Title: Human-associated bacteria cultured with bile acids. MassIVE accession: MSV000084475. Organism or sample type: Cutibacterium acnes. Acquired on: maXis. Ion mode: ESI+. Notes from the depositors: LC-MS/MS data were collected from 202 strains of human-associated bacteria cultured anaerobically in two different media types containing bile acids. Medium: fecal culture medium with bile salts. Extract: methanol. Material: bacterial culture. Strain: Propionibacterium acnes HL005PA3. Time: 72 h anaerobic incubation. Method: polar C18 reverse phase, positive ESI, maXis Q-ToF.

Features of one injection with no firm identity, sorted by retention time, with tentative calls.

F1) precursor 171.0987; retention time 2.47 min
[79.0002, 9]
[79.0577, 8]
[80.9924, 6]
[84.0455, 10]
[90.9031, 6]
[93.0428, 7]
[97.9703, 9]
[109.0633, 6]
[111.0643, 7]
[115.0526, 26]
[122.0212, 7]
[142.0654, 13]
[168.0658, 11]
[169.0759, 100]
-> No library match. No confident formula.

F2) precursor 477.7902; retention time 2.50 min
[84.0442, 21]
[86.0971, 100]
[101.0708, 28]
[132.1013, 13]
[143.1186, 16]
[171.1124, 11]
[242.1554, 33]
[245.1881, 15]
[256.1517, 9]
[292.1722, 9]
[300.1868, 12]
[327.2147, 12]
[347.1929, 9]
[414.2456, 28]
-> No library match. No confident formula. Fragments with one fitting formula: 101.0708 C4H9N2O+, 84.0442 C4H6NO+.

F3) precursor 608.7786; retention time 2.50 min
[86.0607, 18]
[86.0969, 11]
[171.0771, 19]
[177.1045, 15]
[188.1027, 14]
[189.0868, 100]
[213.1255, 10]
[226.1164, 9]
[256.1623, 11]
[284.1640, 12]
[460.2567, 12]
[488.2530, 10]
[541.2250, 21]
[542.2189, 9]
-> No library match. No confident formula. Fragments with one fitting formula: 171.0771 C7H11N2O3+, 86.0969 C5H12N+.

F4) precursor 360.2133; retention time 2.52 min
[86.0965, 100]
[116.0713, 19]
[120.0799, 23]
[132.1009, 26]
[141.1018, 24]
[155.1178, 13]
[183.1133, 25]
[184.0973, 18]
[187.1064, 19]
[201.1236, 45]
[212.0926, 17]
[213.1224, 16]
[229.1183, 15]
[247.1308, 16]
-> Ion C16H30N3O6+, likely [M+H]+ of C16H29N3O6; structure open.
Structure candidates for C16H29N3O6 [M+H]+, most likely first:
- 0.10 Leu-Asp-Leu, CC(C)CC(N)C(=O)NC(CC(=O)O)C(=O)NC(CC(C)C)C(=O)O
- 0.08 Leu-Asp-Ile, CCC(C)C(NC(=O)C(CC(=O)O)NC(=O)C(N)CC(C)C)C(=O)O
- 0.05 Ile-Asp-Ile, CCC(C)C(N)C(=O)NC(CC(=O)O)C(=O)NC(C(=O)O)C(C)CC
- 0.03 Ile-Asp-Leu, CCC(C)C(N)C(=O)NC(CC(=O)O)C(=O)NC(CC(C)C)C(=O)O
- 0.03 Asp-Ile-Ile, CCC(C)C(NC(=O)C(NC(=O)C(N)CC(=O)O)C(C)CC)C(=O)O
- 0.71 something else
Fragment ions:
- 86.0965 C5H12N+
- 116.0713 C5H10NO2+
- 120.0799 C8H10N+
- 141.1018 C7H13N2O+
- 155.1178 C8H15N2O+
- 183.1133 C9H15N2O2+ (loss of C7H15NO4)
- 184.0973 C9H14NO3+ (loss of C7H16N2O3)
- 201.1236 C9H17N2O3+ (loss of C7H13NO3)
- 212.0926 C10H14NO4+ (loss of C6H16N2O2)
- 229.1183 C10H17N2O4+ (loss of C6H13NO2)
- 247.1308 C13H17N3O2+•

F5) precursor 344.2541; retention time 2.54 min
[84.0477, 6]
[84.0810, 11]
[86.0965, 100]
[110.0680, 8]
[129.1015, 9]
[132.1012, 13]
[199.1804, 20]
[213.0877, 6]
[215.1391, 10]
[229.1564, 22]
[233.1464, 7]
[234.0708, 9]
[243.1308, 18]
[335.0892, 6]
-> Ion formula probably C17H34N3O4+.
Structure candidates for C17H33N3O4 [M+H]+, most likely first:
- 0.10 Leu-Leu-Val, CC(C)CC(N)C(=O)NC(CC(C)C)C(=O)NC(C(=O)O)C(C)C
- 0.07 Ile-Ile-Val, CCC(C)C(N)C(=O)NC(C(=O)NC(C(=O)O)C(C)C)C(C)CC
- 0.06 Leu-Ile-Val, CCC(C)C(NC(=O)C(N)CC(C)C)C(=O)NC(C(=O)O)C(C)C
- 0.06 Ile-Leu-Val, CCC(C)C(N)C(=O)NC(CC(C)C)C(=O)NC(C(=O)O)C(C)C
- 0.71 something else
Fragment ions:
- 84.0810 C5H10N+
- 86.0965 C5H12N+
- 129.1015 C6H13N2O+
- 132.1012 C6H14NO2+
- 199.1804 C11H23N2O+ (loss of C6H11NO3)
- 215.1391 C10H19N2O3+ (loss of C7H15NO)

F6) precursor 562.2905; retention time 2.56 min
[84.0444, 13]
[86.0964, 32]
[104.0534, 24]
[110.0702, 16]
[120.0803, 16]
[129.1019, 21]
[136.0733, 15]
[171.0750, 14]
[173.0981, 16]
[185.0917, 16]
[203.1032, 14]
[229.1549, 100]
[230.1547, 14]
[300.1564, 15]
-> Ion C24H44N5O8S+, likely [M+H]+ of C24H43N5O8S; structure open. A better scan would help confirm this.
Fragment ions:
- 84.0444 C4H6NO+
- 86.0964 C5H12N+
- 104.0534 C4H10NS+
- 120.0803 C8H10N+
- 129.1019 C6H13N2O+
- 171.0750 C5H9N5O2+•
- 185.0917 C8H13N2O3+
- 203.1032 C8H15N2O4+
- 229.1549 C11H21N2O3+
- 230.1547 C15H20NO+
- 300.1564 C13H22N3O5+

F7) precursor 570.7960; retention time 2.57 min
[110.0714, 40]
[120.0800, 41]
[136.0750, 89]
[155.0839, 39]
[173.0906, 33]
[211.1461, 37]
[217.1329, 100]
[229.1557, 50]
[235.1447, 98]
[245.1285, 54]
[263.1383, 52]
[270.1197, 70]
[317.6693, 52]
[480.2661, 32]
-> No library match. No confident formula. Fragments with one fitting formula: 110.0714 C5H8N3+.

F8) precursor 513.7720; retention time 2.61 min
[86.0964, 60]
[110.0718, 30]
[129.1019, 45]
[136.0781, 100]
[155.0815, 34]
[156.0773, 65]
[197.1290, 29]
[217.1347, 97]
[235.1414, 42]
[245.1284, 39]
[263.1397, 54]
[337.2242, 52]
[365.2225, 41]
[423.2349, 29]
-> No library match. No confident formula. Fragments with one fitting formula: 156.0773 C6H10N3O2+, 155.0815 C7H11N2O2+, 129.1019 C6H13N2O+, 110.0718 C5H8N3+, 86.0964 C5H12N+.

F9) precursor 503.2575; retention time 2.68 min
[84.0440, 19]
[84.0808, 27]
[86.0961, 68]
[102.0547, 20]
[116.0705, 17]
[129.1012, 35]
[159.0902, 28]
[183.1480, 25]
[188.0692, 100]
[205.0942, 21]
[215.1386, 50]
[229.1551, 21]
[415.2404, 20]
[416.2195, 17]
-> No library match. No confident formula. Fragments with one fitting formula: 116.0705 C5H10NO2+, 102.0547 C4H8NO2+, 86.0961 C5H12N+, 84.0808 C5H10N+, 84.0440 C4H6NO+.

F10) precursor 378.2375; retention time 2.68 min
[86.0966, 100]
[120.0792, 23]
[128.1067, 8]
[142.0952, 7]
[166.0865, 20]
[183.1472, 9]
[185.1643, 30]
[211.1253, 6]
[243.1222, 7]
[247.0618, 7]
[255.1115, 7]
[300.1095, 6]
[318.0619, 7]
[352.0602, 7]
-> The ion is C20H32N3O4+. A better scan would help confirm this.
Structure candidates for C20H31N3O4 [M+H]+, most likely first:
- 0.17 Leu-Phe-Val, CC(C)CC(N)C(=O)NC(Cc1ccccc1)C(=O)NC(C(=O)O)C(C)C
- 0.07 Leu-Val-Phe, CC(C)CC(N)C(=O)NC(C(=O)NC(Cc1ccccc1)C(=O)O)C(C)C
- 0.05 Ile-Phe-Val, CCC(C)C(N)C(=O)NC(Cc1ccccc1)C(=O)NC(C(=O)O)C(C)C
- 0.03 Ile-Val-Phe, CCC(C)C(N)C(=O)NC(C(=O)NC(Cc1ccccc1)C(=O)O)C(C)C
- 0.03 Phe-Leu-Val, CC(C)CC(NC(=O)C(N)Cc1ccccc1)C(=O)NC(C(=O)O)C(C)C
- 0.65 something else
Fragment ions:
- 86.0966 C5H12N+
- 128.1067 C7H14NO+
- 166.0865 C9H12NO2+
- 185.1643 C10H21N2O+ (loss of C10H11NO3)

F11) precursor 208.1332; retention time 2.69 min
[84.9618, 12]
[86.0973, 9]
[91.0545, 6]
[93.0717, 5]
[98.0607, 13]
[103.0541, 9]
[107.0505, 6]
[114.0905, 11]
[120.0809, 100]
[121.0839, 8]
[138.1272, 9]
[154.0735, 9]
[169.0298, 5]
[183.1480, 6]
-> The ion is C12H18NO2+. A better scan would help confirm this.
Fragment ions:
- 86.0973 C5H12N+ (loss of C7H6O2)
- 91.0545 C7H7+ (loss of C5H11NO2)
- 98.0607 C5H8NO+ (loss of C7H10O)
- 103.0541 C8H7+ (loss of C4H11NO2)
- 114.0905 C6H12NO+ (loss of C6H6O)
- 120.0809 C8H10N+ (loss of C4H8O2)
- 138.1272 C9H16N+ (loss of C3H2O2)

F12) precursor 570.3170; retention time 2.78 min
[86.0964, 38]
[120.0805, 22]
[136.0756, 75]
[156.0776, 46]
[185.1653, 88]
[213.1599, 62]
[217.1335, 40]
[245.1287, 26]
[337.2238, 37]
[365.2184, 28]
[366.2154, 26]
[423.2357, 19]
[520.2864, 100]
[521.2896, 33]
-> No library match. No confident formula. Fragments with one fitting formula: 136.0756 C8H10NO+, 120.0805 C8H10N+, 86.0964 C5H12N+.

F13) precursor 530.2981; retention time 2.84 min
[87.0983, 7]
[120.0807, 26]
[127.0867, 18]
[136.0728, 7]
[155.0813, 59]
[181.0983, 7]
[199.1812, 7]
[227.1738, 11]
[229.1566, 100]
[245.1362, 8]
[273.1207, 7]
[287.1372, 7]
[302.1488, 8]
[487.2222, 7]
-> Ion formula probably C27H40N5O6+. A better scan would help confirm this.
Structure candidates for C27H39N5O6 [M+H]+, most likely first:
- 0.06 CCC(C)C(NC(=O)C1CCCN1C(=O)C(Cc1ccccc1)NC(=O)C1CCCN1C(=O)CN)C(=O)O
- 0.05 CC(C)CC(NC(=O)C1CCCN1C(=O)C(Cc1ccccc1)NC(=O)C1CCCN1C(=O)CN)C(=O)O
- 0.89 something else
Fragment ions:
- 120.0807 C8H10N+
- 127.0867 C6H11N2O+
- 155.0813 C7H11N2O2+
- 199.1812 C11H23N2O+
- 229.1566 C14H19N3+•

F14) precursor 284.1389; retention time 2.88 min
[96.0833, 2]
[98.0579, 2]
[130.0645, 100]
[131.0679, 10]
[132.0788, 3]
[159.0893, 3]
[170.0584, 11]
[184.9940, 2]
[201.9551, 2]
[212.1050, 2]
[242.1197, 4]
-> [M+H]+ of C16H17N3O2: cyclo(L-Trp-L-Pro), O=C1NC(Cc2c[nH]c3ccccc23)C(=O)N2CCCC12, or an isomer much like it. Likely class: Carboxylic acids and derivatives. A better scan would help confirm this.
Structure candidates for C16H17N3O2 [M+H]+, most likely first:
- 0.91 cyclo(L-Trp-L-Pro), O=C1NC(Cc2c[nH]c3ccccc23)C(=O)N2CCCC12
- 0.09 something else
Fragment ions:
- 130.0645 C9H8N+ (loss of C7H10N2O2)

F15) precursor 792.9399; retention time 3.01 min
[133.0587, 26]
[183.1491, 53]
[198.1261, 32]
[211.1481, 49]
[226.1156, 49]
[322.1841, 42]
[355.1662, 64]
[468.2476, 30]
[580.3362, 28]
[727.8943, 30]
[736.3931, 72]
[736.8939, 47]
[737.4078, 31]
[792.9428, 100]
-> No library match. No confident formula.
